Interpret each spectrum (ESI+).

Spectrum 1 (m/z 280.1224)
165.0234 -- 61 = C6H5N4S+ (loss of C6H13NO)
179.0389 -- 74 = C7H7N4S+ (loss of C5H11NO)
194.0496 -- 222 = C7H8N5S+ (loss of C5H10O)
196.0654 -- 1000 = C7H10N5S+ (loss of C5H8O)
197.0370 -- 64
197.0681 -- 121
198.0615 -- 43
206.0499 -- 77 = C8H8N5S+ (loss of C4H10O)
208.0662 -- 63 = C8H10N5S+ (loss of C4H8O)
209.0370 -- 55
212.0603 -- 51 = C7H10N5OS+ (loss of C5H8)
224.0601 -- 54 = C8H10N5OS+ (loss of C4H8)
245.0860 -- 79 = C12H13N4S+ (loss of H2O + NH3)
262.1126 -- 135 = C12H16N5S+ (loss of H2O)
-> Best ion formula, uncertain: C12H18N5OS+. Estimated probability 0.67. Eluted at 11.8 min.
Candidates for C12H17N5OS [M+H]+, with the chance of each: CSc1nc(N(C)CC=C(C)CO)c2[nH]cnc2n1 (in silico) 0.17 | something else 0.83

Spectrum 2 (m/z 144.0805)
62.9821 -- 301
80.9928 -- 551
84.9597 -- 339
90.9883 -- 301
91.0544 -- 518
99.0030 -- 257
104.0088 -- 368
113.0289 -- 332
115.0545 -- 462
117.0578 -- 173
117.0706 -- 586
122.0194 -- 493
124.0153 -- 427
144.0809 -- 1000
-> The ion is C10H10N+. Some main peaks are unassigned, so the spectrum may be mixed. Eluted at 11.9 min.

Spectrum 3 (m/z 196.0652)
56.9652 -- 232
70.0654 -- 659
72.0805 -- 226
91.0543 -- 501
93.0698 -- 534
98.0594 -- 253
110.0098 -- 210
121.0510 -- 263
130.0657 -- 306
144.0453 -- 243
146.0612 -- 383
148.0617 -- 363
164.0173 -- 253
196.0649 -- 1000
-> The ion is C7H10N5S+. This scan alone may not settle the call. Eluted at 11.9 min.

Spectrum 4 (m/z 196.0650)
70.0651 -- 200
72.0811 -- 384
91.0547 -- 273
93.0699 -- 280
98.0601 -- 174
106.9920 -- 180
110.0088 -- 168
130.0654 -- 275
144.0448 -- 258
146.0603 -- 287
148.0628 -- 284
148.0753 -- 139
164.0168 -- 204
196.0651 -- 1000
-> The ion is C7H10N5S+. This scan alone may not settle the call. Eluted at 11.9 min.

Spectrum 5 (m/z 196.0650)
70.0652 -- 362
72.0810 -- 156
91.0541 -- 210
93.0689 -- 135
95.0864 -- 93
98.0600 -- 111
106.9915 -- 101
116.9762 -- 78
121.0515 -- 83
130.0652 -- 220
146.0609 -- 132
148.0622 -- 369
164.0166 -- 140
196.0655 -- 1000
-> C7H10N5S+; most likely C7H9N5S as [M+H]+. No structure assigned. Eluted at 11.9 min.

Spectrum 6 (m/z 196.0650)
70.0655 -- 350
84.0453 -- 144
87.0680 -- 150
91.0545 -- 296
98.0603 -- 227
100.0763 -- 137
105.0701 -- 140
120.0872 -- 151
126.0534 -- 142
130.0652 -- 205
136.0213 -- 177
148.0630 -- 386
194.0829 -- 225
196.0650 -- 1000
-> The ion is C7H10N5S+. This scan alone may not settle the call. Eluted at 12.0 min.

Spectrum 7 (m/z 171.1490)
67.0544 -- 114 = C5H7+ (loss of C4H12N2O)
72.0443 -- 1000 = C3H6NO+ (loss of C6H13N)
79.0547 -- 88 = C6H7+ (loss of C3H12N2O)
81.0697 -- 75 = C6H9+ (loss of C3H10N2O)
83.0856 -- 243 = C6H11+ (loss of C3H8N2O)
88.0139 -- 100
89.0710 -- 407 = C3H9N2O+ (loss of C6H10)
91.0543 -- 61 = C7H7+ (loss of C2H12N2O)
93.0699 -- 126 = C7H9+ (loss of C2H10N2O)
95.0859 -- 240 = C7H11+ (loss of C2H8N2O)
97.0648 -- 177 = C6H9O+ (loss of C3H10N2)
104.0089 -- 86
107.0860 -- 86 = C8H11+ (loss of CH8N2O)
122.0188 -- 84
-> [M+H]+ of C9H18N2O; best candidate, uncertain: 3-Cyclohexyl-1,1-dimethylurea, CN(C)C(=O)NC1CCCCC1. Estimated probability 0.56. Eluted at 12.1 min.
Candidates for C9H18N2O [M+H]+, with the chance of each: 3-Cyclohexyl-1,1-dimethylurea, CN(C)C(=O)NC1CCCCC1 0.56 | N,N,4,4,6-pentamethyl-5,6-dihydro-1,3-oxazin-2-amine, CC1CC(C)(C)N=C(N(C)C)O1 0.05 | something else 0.39

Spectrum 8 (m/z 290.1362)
81.0183 -- 869 = CH5O4+
81.0700 -- 374 = C6H9+
91.0543 -- 414 = C7H7+ (loss of C7H14NNaO4)
105.0709 -- 502 = C8H9+ (loss of C6H12NNaO4)
110.0212 -- 447 = C3H5NNaO2+ (loss of C11H16O2)
111.0291 -- 1000
114.0563 -- 594
203.0373 -- 697
215.1045 -- 350 = C12H16NaO2+ (loss of C2H5NO2)
218.0789 -- 534 = C10H13NNaO3+ (loss of C4H8O)
221.0478 -- 380
244.0936 -- 453
256.1317 -- 416
272.1259 -- 374 = C14H19NNaO3+ (loss of H2O)
-> Best ion formula, uncertain: C14H21NNaO4+. Estimated probability 0.86. Eluted at 12.2 min.
Candidates for C14H21NO4 [M+Na]+, with the chance of each: 3,5-diethoxycarbonyl-1,4-dihydrocollidine, CCOC(=O)C1=C(C)NC(C)=C(C(=O)OCC)C1C 0.25 | something else 0.75

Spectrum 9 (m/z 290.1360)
70.0652 -- 416 = C4H8N+
81.0183 -- 1000 = CH5O4+
81.0700 -- 300 = C6H9+
91.0540 -- 310 = C7H7+ (loss of C7H14NNaO4)
105.0708 -- 616 = C8H9+ (loss of C6H12NNaO4)
108.0057 -- 365 = C3H3NNaO2+ (loss of C11H18O2)
111.0280 -- 316
114.0541 -- 384
133.1016 -- 259 = C10H13+ (loss of C4H8NNaO4)
205.0950 -- 323
215.1049 -- 351 = C12H16NaO2+ (loss of C2H5NO2)
218.0785 -- 496 = C10H13NNaO3+ (loss of C4H8O)
221.0480 -- 339
230.1164 -- 371 = C12H17NNaO2+ (loss of C2H4O2)
-> C14H21NNaO4+; most likely C14H21NO4 as [M+Na]+. No structure assigned. Estimated probability 0.90. Eluted at 12.2 min.

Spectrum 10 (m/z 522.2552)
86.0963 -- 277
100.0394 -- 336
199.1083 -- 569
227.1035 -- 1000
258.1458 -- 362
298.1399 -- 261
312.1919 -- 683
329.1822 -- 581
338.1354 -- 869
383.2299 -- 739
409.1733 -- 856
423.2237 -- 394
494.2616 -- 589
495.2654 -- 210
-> Precursor loses CO to 494.2616. By mass alone: 100.0394 C4H6NO2+, 86.0963 C5H12N+. Eluted at 12.2 min.

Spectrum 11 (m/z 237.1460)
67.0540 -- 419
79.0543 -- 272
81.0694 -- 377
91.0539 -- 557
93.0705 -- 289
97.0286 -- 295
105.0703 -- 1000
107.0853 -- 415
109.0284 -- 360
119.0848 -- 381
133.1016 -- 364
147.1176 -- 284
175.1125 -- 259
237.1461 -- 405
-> By mass alone: 81.0694 C6H9+, 67.0540 C5H7+. Eluted at 12.3 min.

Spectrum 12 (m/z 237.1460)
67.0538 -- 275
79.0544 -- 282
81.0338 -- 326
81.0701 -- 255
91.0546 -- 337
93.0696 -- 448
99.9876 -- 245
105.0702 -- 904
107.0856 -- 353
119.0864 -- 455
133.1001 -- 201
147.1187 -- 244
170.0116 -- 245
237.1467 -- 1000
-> By mass alone: 81.0701 C6H9+, 67.0538 C5H7+. Eluted at 12.3 min.

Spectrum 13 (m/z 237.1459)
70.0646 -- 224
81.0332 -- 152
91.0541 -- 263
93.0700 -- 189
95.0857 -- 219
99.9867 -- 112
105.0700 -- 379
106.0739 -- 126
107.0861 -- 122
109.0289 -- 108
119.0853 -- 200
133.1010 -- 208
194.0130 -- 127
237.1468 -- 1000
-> By mass alone: 95.0857 C7H11+, 70.0646 C4H8N+. Eluted at 12.3 min.

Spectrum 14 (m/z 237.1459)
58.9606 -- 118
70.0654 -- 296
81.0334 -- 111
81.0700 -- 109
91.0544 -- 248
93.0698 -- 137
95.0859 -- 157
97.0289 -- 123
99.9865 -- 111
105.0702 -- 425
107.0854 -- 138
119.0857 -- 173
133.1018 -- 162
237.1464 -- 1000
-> By mass alone: 95.0859 C7H11+, 81.0700 C6H9+, 70.0654 C4H8N+. Eluted at 12.4 min.

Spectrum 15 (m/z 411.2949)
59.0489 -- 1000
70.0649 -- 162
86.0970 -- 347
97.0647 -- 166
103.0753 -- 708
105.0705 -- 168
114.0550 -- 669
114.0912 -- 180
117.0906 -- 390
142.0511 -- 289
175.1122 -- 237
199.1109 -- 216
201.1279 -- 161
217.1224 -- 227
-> By mass alone: 114.0550 C5H8NO2+, 105.0705 C8H9+, 103.0753 C5H11O2+, 97.0647 C6H9O+, 86.0970 C5H12N+, 70.0649 C4H8N+, 59.0489 C3H7O+. Eluted at 12.5 min.

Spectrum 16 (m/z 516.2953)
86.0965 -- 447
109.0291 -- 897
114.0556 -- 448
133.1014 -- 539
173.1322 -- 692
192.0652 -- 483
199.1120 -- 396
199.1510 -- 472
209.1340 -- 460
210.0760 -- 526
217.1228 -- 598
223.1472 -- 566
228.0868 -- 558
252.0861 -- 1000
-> By mass alone: 173.1322 C13H17+, 133.1014 C10H13+, 114.0556 C5H8NO2+, 109.0291 C6H5O2+, 86.0965 C5H12N+. Eluted at 12.6 min.

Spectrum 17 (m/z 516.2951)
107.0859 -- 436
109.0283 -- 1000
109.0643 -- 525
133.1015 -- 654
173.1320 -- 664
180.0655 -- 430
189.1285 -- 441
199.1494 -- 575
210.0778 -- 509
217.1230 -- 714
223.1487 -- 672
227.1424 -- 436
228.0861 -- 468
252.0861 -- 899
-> By mass alone: 133.1015 C10H13+, 107.0859 C8H11+. Eluted at 12.6 min.

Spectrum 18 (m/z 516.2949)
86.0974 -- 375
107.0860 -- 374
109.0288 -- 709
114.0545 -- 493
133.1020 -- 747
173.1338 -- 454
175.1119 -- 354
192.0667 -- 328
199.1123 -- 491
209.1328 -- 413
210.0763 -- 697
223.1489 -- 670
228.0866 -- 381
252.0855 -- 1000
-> By mass alone: 133.1020 C10H13+, 114.0545 C5H8NO2+, 109.0288 C6H5O2+, 107.0860 C8H11+. Eluted at 12.6 min.

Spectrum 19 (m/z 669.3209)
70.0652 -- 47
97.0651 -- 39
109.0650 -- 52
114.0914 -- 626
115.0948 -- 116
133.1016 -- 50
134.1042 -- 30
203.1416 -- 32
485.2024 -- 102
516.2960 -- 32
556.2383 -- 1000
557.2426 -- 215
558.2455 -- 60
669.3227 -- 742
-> By mass alone: 133.1016 C10H13+, 114.0914 C6H12NO+, 109.0650 C7H9O+. Eluted at 12.7 min.

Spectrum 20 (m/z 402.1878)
86.0962 -- 464 = C5H12N+
95.0508 -- 167
136.0369 -- 170 = C5H7NNaO2+
215.1054 -- 216 = C12H16NaO2+ (loss of C8H13NO4)
231.0727 -- 161
257.1129 -- 144
334.1400 -- 161 = C16H23NaO6+•
352.1524 -- 1000
353.1550 -- 276
358.1255 -- 328 = C17H21NNaO6+ (loss of C3H8)
370.1635 -- 767 = C19H25NNaO5+ (loss of CH4O)
371.1680 -- 185
387.2353 -- 193
402.1915 -- 282 = C20H29NNaO6+ (precursor)
-> C20H29NNaO6+; most likely C20H29NO6 as [M+Na]+. No structure assigned. This scan alone may not settle the call. Estimated probability 0.72. Eluted at 12.9 min.

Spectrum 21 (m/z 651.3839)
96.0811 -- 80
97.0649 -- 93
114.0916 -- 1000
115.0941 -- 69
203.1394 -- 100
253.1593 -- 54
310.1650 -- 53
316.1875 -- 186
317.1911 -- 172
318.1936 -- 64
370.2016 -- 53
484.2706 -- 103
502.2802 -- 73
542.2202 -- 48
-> By mass alone: 114.0916 C6H12NO+, 97.0649 C6H9O+, 96.0811 C6H10N+. Candidate ion formulas, none certain: C34H55N2O10+ 0.11. Eluted at 12.9 min.

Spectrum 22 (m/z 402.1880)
86.0967 -- 201 = C5H12N+
136.0373 -- 276 = C5H7NNaO2+
162.0168 -- 163 = C6H5NNaO3+
215.1041 -- 164 = C12H16NaO2+ (loss of C8H13NO4)
257.1155 -- 209 = C14H18NaO3+ (loss of C6H11NO3)
289.1423 -- 149 = C15H22NaO4+ (loss of C5H7NO2)
334.1415 -- 331
352.1531 -- 1000
353.1548 -- 146
370.1626 -- 702 = C19H25NNaO5+ (loss of CH4O)
371.1653 -- 141
384.1784 -- 119 = C20H27NNaO5+ (loss of H2O)
387.2367 -- 125
402.1903 -- 220 = C20H29NNaO6+ (precursor)
-> C20H29NNaO6+; most likely C20H29NO6 as [M+Na]+. No structure assigned. Estimated probability 0.80. Eluted at 12.9 min.

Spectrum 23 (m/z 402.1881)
86.0968 -- 136 = C5H12N+
136.0368 -- 191 = C5H7NNaO2+
162.0161 -- 226 = C6H5NNaO3+
212.0242 -- 134
215.1054 -- 149 = C12H16NaO2+ (loss of C8H13NO4)
257.1143 -- 240 = C14H18NaO3+ (loss of C6H11NO3)
289.1419 -- 174 = C15H22NaO4+ (loss of C5H7NO2)
334.1417 -- 308
352.1526 -- 1000
353.1556 -- 198
370.1628 -- 772 = C19H25NNaO5+ (loss of CH4O)
371.1668 -- 183
384.1790 -- 265 = C20H27NNaO5+ (loss of H2O)
402.1882 -- 231 = C20H29NNaO6+ (precursor)
-> C20H29NNaO6+; most likely C20H29NO6 as [M+Na]+. No structure assigned. Estimated probability 0.82. Eluted at 13.0 min.

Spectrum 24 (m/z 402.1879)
136.0372 -- 157 = C5H7NNaO2+
162.0167 -- 210 = C6H5NNaO3+
215.1041 -- 119 = C12H16NaO2+ (loss of C8H13NO4)
239.1044 -- 106 = C14H16NaO2+ (loss of C6H13NO4)
247.1312 -- 99 = C13H20NaO3+ (loss of C7H9NO3)
257.1160 -- 252 = C14H18NaO3+ (loss of C6H11NO3)
289.1417 -- 265 = C15H22NaO4+ (loss of C5H7NO2)
334.1422 -- 358
352.1524 -- 1000
353.1553 -- 222
370.1629 -- 738 = C19H25NNaO5+ (loss of CH4O)
371.1660 -- 198
384.1795 -- 193 = C20H27NNaO5+ (loss of H2O)
402.1897 -- 260 = C20H29NNaO6+ (precursor)
-> C20H29NNaO6+; most likely C20H29NO6 as [M+Na]+. No structure assigned. Estimated probability 0.82. Eluted at 13.0 min.

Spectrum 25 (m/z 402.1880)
136.0372 -- 205 = C5H7NNaO2+
162.0163 -- 180 = C6H5NNaO3+
215.1049 -- 152 = C12H16NaO2+ (loss of C8H13NO4)
230.0349 -- 102
257.1157 -- 217 = C14H18NaO3+ (loss of C6H11NO3)
289.1418 -- 205 = C15H22NaO4+ (loss of C5H7NO2)
326.1367 -- 97 = C17H21NNaO4+ (loss of C3H8O2)
334.1418 -- 312
352.1523 -- 1000
353.1566 -- 242
370.1633 -- 748 = C19H25NNaO5+ (loss of CH4O)
371.1660 -- 172
384.1779 -- 176 = C20H27NNaO5+ (loss of H2O)
402.1903 -- 235 = C20H29NNaO6+ (precursor)
-> C20H29NNaO6+; most likely C20H29NO6 as [M+Na]+. No structure assigned. Estimated probability 0.82. Eluted at 13.0 min.

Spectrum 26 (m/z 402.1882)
86.0961 -- 114 = C5H12N+
136.0376 -- 209 = C5H7NNaO2+
162.0162 -- 192 = C6H5NNaO3+
215.1038 -- 162 = C12H16NaO2+ (loss of C8H13NO4)
239.1051 -- 122 = C14H16NaO2+ (loss of C6H13NO4)
257.1153 -- 237 = C14H18NaO3+ (loss of C6H11NO3)
289.1414 -- 241 = C15H22NaO4+ (loss of C5H7NO2)
334.1422 -- 325
352.1523 -- 1000
353.1559 -- 219
370.1635 -- 787 = C19H25NNaO5+ (loss of CH4O)
371.1672 -- 177
384.1786 -- 255 = C20H27NNaO5+ (loss of H2O)
402.1891 -- 284 = C20H29NNaO6+ (precursor)
-> C20H29NNaO6+; most likely C20H29NO6 as [M+Na]+. No structure assigned. Estimated probability 0.82. Eluted at 13.0 min.

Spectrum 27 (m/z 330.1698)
81.0336 -- 130 = C5H5O+
105.0700 -- 218 = C8H9+
109.0285 -- 247 = C6H5O2+
114.0551 -- 1000 = C5H8NO2+
119.0858 -- 140 = C9H11+
133.1014 -- 495 = C10H13+ (loss of C9H11NO4)
152.0710 -- 123 = C8H10NO2+ (loss of C11H14O2)
171.1171 -- 219 = C13H15+ (loss of C6H9NO4)
180.0657 -- 157 = C9H10NO3+ (loss of C10H14O)
189.1279 -- 316 = C13H17O+ (loss of C6H7NO3)
199.1122 -- 650 = C14H15O+ (loss of C5H9NO3)
204.0659 -- 154 = C11H10NO3+ (loss of C8H14O)
217.1230 -- 255 = C14H17O2+ (loss of C5H7NO2)
257.1291 -- 242
-> C19H24NO4+; most likely C19H23NO4 as [M+H]+. No structure assigned. Estimated probability 0.85. Eluted at 13.1 min.

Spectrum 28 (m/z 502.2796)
84.0446 -- 371 = C4H6NO+
95.0498 -- 540 = C6H7O+
102.0551 -- 422 = C4H8NO2+
183.1164 -- 313 = C14H15+
185.1327 -- 429 = C14H17+
197.1327 -- 361 = C15H17+
199.1484 -- 647 = C15H19+
208.1249 -- 326 = C16H16+•
209.1330 -- 569 = C16H17+
211.1485 -- 568 = C16H19+
223.1490 -- 1000 = C17H19+
227.1436 -- 451 = C16H19O+
241.1585 -- 479 = C17H21O+
251.1436 -- 397 = C18H19O+
-> Best ion formula, uncertain: C28H40NO7+. Estimated probability 0.63. Eluted at 13.2 min.

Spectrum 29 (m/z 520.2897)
84.0447 -- 925 = C4H6NO+
97.0651 -- 819 = C6H9O+
102.0551 -- 816 = C4H8NO2+
107.0857 -- 790 = C8H11+
109.0649 -- 529 = C7H9O+
133.1018 -- 975 = C10H13+
135.1171 -- 635 = C10H15+
163.1117 -- 828 = C11H15O+
185.1329 -- 601 = C14H17+
197.1327 -- 592 = C15H17+
223.1488 -- 853 = C17H19+
227.1434 -- 689 = C16H19O+
241.1597 -- 1000 = C17H21O+
259.1696 -- 590 = C17H23O2+
-> Best ion formula, uncertain: C28H42NO8+. Estimated probability 0.78. Eluted at 13.2 min.

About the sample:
Species: Streptomyces
Acquired on: maXis
Preparation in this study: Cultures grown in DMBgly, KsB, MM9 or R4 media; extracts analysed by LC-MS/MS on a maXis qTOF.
Sample metadata: medium: R4; strain: DH12
Title: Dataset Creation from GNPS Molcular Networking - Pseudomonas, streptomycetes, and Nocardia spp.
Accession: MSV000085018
